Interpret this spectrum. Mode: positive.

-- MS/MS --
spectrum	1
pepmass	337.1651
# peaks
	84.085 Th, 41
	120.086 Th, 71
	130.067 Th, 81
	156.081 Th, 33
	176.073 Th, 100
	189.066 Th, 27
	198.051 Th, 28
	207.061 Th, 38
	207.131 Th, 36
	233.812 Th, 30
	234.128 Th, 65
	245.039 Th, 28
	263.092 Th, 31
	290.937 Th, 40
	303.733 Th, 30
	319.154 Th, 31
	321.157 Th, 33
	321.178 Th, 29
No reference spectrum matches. No formula scored well. Mass differences fit H2O to 319.154. Small ions: 156.081 C11H10N+. Eluted at 113 s.

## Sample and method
Sample origin: Homo sapiens
Acquired on: impact
This injection: time: day 18; clinical group: healthy; extract: ethanol-water (9:1); material: feces; method: C18 reverse phase, ESI positive, Maxis Impact HD
Data set: Malawi Legume Study
MassIVE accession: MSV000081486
